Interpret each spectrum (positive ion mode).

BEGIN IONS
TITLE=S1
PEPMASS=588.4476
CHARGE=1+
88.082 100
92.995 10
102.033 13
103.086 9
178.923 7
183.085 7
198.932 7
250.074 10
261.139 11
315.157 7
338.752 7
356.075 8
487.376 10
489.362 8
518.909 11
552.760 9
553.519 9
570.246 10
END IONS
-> Formula: undetermined. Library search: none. Retention 3041 s.

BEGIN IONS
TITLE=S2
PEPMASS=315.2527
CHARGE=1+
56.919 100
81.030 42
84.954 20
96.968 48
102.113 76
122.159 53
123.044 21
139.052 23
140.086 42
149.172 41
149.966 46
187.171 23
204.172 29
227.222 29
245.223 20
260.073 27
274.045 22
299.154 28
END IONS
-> Best ion formula, uncertain: C18H35O4+. Much of the strong signal is not assigned to this ion. Retention 3041 s.

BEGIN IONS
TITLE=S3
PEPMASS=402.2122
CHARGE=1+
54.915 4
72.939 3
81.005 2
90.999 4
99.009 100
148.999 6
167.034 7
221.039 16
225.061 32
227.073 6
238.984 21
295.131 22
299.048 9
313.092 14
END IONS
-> Likely siloxane background ion. A better scan would help confirm this. Estimated probability 0.93. Retention 3041 s.

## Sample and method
Source: Homo sapiens
MS platform: Orbitrap Eclipse
Material: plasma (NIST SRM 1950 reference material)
Method: MS/MS in quadrupole linear ion trap
Study: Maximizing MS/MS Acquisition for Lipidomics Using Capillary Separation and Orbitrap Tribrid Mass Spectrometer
Tags: lipidomics, nanoLC, tribrid instrument
MassIVE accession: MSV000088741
